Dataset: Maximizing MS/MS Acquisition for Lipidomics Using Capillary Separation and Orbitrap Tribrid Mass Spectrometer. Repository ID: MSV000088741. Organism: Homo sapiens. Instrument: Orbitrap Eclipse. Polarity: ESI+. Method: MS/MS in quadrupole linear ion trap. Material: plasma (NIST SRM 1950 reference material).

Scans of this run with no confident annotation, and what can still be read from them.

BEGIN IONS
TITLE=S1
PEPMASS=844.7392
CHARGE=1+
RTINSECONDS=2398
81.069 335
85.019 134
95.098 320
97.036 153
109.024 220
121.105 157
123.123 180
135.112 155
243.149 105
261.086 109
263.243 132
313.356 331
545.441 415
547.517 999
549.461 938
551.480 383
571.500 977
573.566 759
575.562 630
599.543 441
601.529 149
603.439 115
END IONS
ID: Tentative composition C53H98NO6+.

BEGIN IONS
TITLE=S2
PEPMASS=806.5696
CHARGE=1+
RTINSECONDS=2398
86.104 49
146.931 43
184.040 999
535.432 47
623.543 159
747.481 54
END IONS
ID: Ion formula C46H81NO8P+; adduct and structure open. A better scan would help confirm this.

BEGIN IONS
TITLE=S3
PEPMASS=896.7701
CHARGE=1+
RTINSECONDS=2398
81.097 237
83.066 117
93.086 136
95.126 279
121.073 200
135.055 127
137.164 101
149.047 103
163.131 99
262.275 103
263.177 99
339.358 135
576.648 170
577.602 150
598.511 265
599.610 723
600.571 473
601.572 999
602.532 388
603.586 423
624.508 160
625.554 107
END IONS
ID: Ion formula C57H102NO6+; adduct and structure open.

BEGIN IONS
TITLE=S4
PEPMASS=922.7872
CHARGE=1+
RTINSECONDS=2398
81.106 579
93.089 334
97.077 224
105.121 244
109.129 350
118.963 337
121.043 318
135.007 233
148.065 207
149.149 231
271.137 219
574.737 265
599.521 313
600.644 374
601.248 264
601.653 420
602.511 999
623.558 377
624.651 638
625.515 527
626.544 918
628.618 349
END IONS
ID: Ion formula C59H104NO6+; adduct and structure open.

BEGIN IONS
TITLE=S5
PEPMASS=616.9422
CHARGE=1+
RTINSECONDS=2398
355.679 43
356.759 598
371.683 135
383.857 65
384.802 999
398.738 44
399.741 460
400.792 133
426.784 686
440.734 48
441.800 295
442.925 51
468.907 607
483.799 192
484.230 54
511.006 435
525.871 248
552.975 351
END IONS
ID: Likely inorganic or metal-containing ion. (p = 0.65)

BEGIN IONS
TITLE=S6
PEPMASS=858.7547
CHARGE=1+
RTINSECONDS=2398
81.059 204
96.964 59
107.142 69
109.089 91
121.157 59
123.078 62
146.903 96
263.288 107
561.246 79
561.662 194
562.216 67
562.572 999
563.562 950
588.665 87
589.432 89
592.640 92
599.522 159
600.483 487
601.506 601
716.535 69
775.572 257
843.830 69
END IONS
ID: Tentative composition C54H100NO6+.

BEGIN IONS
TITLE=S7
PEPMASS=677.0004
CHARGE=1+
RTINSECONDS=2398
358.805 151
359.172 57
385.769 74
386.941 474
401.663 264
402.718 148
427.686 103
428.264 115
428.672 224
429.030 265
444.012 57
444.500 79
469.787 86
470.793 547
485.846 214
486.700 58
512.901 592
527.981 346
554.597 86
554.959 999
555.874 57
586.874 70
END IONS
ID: Likely inorganic or metal-containing ion. (p = 0.65)

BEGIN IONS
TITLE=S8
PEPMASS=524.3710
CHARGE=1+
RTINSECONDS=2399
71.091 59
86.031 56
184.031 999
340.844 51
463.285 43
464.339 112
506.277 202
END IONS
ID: Tentative composition C26H55NO7P+.
